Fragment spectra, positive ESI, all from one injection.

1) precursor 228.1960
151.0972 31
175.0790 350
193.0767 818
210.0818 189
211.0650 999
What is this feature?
Composition C13H26NO2+; not identified further. Much of the strong signal is not assigned to this ion. It comes off at 6.2 min.

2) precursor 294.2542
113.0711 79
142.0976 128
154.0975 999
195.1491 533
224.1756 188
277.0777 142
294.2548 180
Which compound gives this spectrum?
Best ion formula, uncertain: C17H32N3O+. (p = 0.50). It comes off at 6.3 min.
Fragment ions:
- 294.2548 C17H32N3O+ precursor
- 224.1756 C12H22N3O+ (C5H10 lost)
- 195.1491 C11H19N2O+ (C6H13N lost)
- 154.0975 C7H12N3O+
- 142.0976 C6H12N3O+
- 113.0711 C5H9N2O+

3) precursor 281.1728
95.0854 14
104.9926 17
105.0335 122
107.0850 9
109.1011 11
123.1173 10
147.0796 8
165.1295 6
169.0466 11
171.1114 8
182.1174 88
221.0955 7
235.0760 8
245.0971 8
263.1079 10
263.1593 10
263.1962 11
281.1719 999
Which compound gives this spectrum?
Best ion formula, uncertain: C14H26NaO4+. The call may need more than this one scan. (p = 0.61). It comes off at 6.3 min.
Fragment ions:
- 281.1719 C14H26NaO4+ precursor
- 169.0466 C6H10NaO4+
- 147.0796 C10H11O+
- 123.1173 C9H15+
- 109.1011 C8H13+
- 107.0850 C8H11+
- 105.0335 C7H5O+
- 95.0854 C7H11+

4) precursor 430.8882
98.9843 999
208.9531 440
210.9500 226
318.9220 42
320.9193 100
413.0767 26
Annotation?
Likely inorganic or metal-containing ion. (p = 0.80). It comes off at 6.5 min.

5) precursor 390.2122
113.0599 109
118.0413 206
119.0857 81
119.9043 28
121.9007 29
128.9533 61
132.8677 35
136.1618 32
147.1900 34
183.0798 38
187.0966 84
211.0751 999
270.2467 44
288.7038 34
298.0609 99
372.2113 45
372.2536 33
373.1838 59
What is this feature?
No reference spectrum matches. No confident formula. Small ions: 119.0857 C9H11+, 113.0599 C6H9O2+. It comes off at 6.6 min.

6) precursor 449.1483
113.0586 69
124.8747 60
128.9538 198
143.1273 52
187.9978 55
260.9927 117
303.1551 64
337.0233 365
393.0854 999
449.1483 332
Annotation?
Best ion formula, uncertain: C19H31O8P2+. A better scan would help confirm this. (p = 0.58). It comes off at 6.6 min.
Fragment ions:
- 449.1483 C19H31O8P2+ precursor
- 393.0854 C15H23O8P2+ (C4H8 lost)
- 337.0233 C11H15O8P2+
- 260.9927 C5H11O8P2+
Possible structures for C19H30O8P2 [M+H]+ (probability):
- CC(C)(C)c1ccc(OP2(=O)OCC3(COP(=O)(O)OC3)CO2)c(C(C)(C)C)c1 28%
- other 72%

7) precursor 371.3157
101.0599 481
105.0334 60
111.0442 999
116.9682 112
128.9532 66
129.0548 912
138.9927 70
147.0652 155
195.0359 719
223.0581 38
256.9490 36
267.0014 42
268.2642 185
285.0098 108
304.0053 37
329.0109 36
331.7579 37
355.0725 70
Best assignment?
Tentatively Di(2-ethylhexyl) adipate, CCCCC(CC)COC(=O)CCCCC(=O)OCC(CC)CCCC or a related isomer (C22H42O4, [M+H]+). Class: Fatty Acyls. (p = 0.69). It comes off at 6.6 min.
Fragment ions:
- 147.0652 C6H11O4+
- 129.0548 C6H9O3+
- 111.0442 C6H7O2+
- 105.0334 C7H5O+
- 101.0599 C5H9O2+
Possible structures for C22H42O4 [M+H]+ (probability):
- Di(2-ethylhexyl) adipate, CCCCC(CC)COC(=O)CCCCC(=O)OCC(CC)CCCC 39%
- Dioctyl adipate, CCCCCCCCOC(=O)CCCCC(=O)OCCCCCCCC 5%
- other 56%

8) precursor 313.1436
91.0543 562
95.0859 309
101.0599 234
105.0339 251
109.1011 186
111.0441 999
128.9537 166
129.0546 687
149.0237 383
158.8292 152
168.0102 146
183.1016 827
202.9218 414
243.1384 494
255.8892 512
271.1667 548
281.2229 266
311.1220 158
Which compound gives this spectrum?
C19H21O4+; most likely C19H20O4 as [M+H]+. No structure assigned. (p = 0.84). It comes off at 6.6 min.
Fragment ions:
- 243.1384 C16H19O2+ (C3H2O2 lost)
- 183.1016 C10H15O3+
- 149.0237 C8H5O3+
- 129.0546 C6H9O3+
- 111.0441 C6H7O2+
- 109.1011 C8H13+
- 105.0339 C7H5O+
- 101.0599 C5H9O2+
- 95.0859 C7H11+
- 91.0543 C7H7+

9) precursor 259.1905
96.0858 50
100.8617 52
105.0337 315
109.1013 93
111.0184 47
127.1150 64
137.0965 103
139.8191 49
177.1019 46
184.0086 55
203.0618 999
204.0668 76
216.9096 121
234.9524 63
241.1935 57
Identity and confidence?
Best ion formula, uncertain: C14H27O4+. A better scan would help confirm this. It comes off at 6.7 min.

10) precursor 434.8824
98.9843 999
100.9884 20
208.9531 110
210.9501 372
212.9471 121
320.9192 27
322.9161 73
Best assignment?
Likely inorganic or metal-containing ion. (p = 0.80). It comes off at 6.7 min.

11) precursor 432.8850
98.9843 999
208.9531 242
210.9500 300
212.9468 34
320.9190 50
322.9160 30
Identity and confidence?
Likely inorganic or metal-containing ion. (p = 0.80). It comes off at 6.8 min.

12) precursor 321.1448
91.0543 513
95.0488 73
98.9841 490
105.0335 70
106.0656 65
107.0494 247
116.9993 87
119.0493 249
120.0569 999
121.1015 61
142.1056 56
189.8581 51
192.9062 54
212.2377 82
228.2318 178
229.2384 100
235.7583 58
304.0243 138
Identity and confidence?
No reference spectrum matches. No confident formula. Small ions: 121.1015 C9H13+, 107.0494 C7H7O+, 106.0656 C7H8N+, 91.0543 C7H7+. Possible markers: 91.0543 (benzyl or tropylium). It comes off at 6.9 min.

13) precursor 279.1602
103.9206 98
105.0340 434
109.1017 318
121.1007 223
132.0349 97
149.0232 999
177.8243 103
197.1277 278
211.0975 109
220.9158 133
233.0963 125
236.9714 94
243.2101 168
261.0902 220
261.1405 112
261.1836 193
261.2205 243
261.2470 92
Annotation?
C16H23O4+; most likely C16H22O4 as [M+H]+. No structure assigned. Class: Benzene and substituted derivatives. A better scan would help confirm this. (p = 0.76). It comes off at 6.9 min.
Fragment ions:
- 211.0975 C11H15O4+ (C5H8 lost)
- 149.0232 C8H5O3+
- 121.1007 C9H13+
- 109.1017 C8H13+
- 105.0340 C7H5O+

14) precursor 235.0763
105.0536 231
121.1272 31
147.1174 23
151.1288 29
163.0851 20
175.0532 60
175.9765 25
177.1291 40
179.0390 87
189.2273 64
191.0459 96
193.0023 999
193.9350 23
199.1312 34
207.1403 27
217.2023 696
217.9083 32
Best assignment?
Best ion formula, uncertain: C16H11O2+. A better scan would help confirm this. Much of the strong signal is not assigned to this ion. It comes off at 7.1 min.

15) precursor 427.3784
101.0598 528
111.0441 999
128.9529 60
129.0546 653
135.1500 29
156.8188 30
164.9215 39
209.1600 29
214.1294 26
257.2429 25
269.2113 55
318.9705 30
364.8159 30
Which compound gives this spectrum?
C26H51O4+; most likely C26H50O4 as [M+H]+. No structure assigned. Class: Fatty Acyls. (p = 0.99). It comes off at 7.1 min.
Fragment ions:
- 269.2113 C16H29O3+
- 129.0546 C6H9O3+
- 111.0441 C6H7O2+
- 101.0598 C5H9O2+
Possible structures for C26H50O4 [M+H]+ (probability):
- bis(8-methylnonyl) hexanedioate, CC(C)CCCCCCCOC(=O)CCCCC(=O)OCCCCCCCC(C)C 21%
- didecyl hexanedioate, CCCCCCCCCCOC(=O)CCCCC(=O)OCCCCCCCCCC 8%
- bis(5-methyl-2-propan-2-ylhexyl) hexanedioate, CC(C)CCC(COC(=O)CCCCC(=O)OCC(CCC(C)C)C(C)C)C(C)C 3%
- other 68%

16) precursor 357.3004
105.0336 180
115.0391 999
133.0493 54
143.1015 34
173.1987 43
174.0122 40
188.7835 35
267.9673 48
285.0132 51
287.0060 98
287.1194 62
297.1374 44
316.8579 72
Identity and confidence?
C21H41O4+; most likely C21H40O4 as [M+H]+. No structure assigned. Class: Fatty Acyls. A better scan would help confirm this. (p = 0.90). It comes off at 7.2 min.
Fragment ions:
- 133.0493 C5H9O4+
- 115.0391 C5H7O3+
- 105.0336 C7H5O+

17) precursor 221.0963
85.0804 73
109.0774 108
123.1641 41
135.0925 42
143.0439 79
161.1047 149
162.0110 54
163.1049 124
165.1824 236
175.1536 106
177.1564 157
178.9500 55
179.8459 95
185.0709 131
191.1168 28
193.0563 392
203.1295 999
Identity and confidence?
Composition C16H13O+; not identified further. A better scan would help confirm this. Much of the strong signal is not assigned to this ion. It comes off at 7.3 min.

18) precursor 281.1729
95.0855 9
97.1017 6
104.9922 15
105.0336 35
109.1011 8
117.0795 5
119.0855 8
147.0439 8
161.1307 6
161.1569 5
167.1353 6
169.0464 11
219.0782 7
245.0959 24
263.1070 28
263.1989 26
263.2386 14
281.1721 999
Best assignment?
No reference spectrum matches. No confident formula. Small ions: 119.0855 C9H11+, 109.1011 C8H13+, 97.1017 C7H13+, 95.0855 C7H11+. It comes off at 7.5 min.

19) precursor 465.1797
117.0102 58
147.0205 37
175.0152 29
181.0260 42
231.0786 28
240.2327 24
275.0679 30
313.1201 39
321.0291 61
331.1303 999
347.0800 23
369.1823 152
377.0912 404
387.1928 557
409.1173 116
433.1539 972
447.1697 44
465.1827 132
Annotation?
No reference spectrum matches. No confident formula. Precursor loses CH4O to 433.1539, C4H8 to 409.1173. It comes off at 7.7 min.

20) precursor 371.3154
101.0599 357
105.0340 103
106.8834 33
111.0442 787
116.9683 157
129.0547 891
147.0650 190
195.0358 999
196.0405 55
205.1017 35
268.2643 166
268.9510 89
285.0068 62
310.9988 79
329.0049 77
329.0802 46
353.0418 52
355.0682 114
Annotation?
Composition C22H43O4+; not identified further. Class: Fatty Acyls. (p = 0.98). It comes off at 7.7 min.
Fragment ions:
- 147.0650 C6H11O4+
- 129.0547 C6H9O3+
- 111.0442 C6H7O2+
- 105.0340 C7H5O+
- 101.0599 C5H9O2+

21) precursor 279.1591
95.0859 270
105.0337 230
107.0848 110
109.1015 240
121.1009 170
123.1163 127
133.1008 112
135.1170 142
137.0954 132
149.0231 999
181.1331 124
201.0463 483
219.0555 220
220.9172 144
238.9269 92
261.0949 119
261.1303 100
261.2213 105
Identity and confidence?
C16H23O4+; most likely C16H22O4 as [M+H]+. No structure assigned. Class: Benzene and substituted derivatives. (p = 0.95). It comes off at 8.0 min.
Fragment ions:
- 149.0231 C8H5O3+
- 137.0954 C9H13O+
- 135.1170 C10H15+
- 133.1008 C10H13+
- 123.1163 C9H15+
- 121.1009 C9H13+
- 109.1015 C8H13+
- 107.0848 C8H11+
- 105.0337 C7H5O+
- 95.0859 C7H11+
Possible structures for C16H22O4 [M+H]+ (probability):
- Dibutyl phthalate, CCCCOC(=O)c1ccccc1C(=O)OCCCC 30%
- Diisobutyl phthalate, CC(C)COC(=O)c1ccccc1C(=O)OCC(C)C 7%
- other 63%

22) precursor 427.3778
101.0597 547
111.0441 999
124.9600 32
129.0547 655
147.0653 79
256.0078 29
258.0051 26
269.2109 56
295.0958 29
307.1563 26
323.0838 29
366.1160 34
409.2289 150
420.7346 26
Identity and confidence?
C26H51O4+; most likely C26H50O4 as [M+H]+. No structure assigned. Class: Fatty Acyls. (p = 0.99). It comes off at 8.2 min.
Fragment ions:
- 269.2109 C16H29O3+
- 147.0653 C6H11O4+
- 129.0547 C6H9O3+
- 111.0441 C6H7O2+
- 101.0597 C5H9O2+
Possible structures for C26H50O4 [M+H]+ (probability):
- bis(8-methylnonyl) hexanedioate, CC(C)CCCCCCCOC(=O)CCCCC(=O)OCCCCCCCC(C)C 21%
- didecyl hexanedioate, CCCCCCCCCCOC(=O)CCCCC(=O)OCCCCCCCCCC 8%
- bis(5-methyl-2-propan-2-ylhexyl) hexanedioate, CC(C)CCC(COC(=O)CCCCC(=O)OCC(CCC(C)C)C(C)C)C(C)C 3%
- other 68%

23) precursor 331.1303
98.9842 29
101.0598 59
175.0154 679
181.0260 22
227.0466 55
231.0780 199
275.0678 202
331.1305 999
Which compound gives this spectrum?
Best ion formula, uncertain: C15H24O6P+. (p = 0.50). It comes off at 8.3 min.
Fragment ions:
- 331.1305 C15H24O6P+ precursor
- 275.0678 C11H16O6P+ (C4H8 lost)
- 231.0780 C10H16O4P+
- 227.0466 C10H12O4P+
- 175.0154 C6H8O4P+
- 101.0598 C5H9O2+
- 98.9842 H4O4P+
Possible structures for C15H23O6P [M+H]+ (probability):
- CCCCOP(=O)(OCC1(CO)COC1)Oc1ccccc1 (in silico) 15%
- other 85%

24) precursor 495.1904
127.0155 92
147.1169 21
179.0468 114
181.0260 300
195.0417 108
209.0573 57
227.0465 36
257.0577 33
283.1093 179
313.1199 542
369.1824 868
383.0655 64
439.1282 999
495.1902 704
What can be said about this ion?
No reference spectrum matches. Candidate ion formulas, none certain: C21H37O9P2+ (98% of fragment height). Top candidate: [M+H]+ of C21H36O9P2. Under C21H37O9P2+: main product ions: 439.1282 C17H29O9P2+, 383.0655 C13H21O9P2+, 369.1824 C19H30O5P+, 313.1199 C15H22O5P+, 283.1093 C14H20O4P+, 209.0573 C7H14O5P+, 195.0417 C6H12O5P+, 181.0260 C5H10O5P+, 179.0468 C6H12O4P+, 127.0155 C2H8O4P+. Precursor loses C4H8 to 439.1282. It comes off at 8.3 min.

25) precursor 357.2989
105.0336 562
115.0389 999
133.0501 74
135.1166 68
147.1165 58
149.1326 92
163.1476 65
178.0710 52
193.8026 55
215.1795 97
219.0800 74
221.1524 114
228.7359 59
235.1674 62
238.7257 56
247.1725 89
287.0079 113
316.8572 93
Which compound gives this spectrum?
C21H41O4+; most likely C21H40O4 as [M+H]+. No structure assigned. Class: Fatty Acyls. A better scan would help confirm this. (p = 0.89). It comes off at 8.4 min.
Fragment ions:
- 163.1476 C12H19+
- 149.1326 C11H17+
- 147.1165 C11H15+
- 135.1166 C10H15+
- 133.0501 C5H9O4+
- 115.0389 C5H7O3+
- 105.0336 C7H5O+

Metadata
Species: Homo sapiens
Mass spectrometer: LTQ Orbitrap Velos
Strain: Calu-3
Method: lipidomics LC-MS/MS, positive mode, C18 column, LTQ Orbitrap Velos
Time: 12 h
Material: cultured lung cells, lipid extract
Treatment: pandemic H1N1 influenza virus (Cal04)
Extract: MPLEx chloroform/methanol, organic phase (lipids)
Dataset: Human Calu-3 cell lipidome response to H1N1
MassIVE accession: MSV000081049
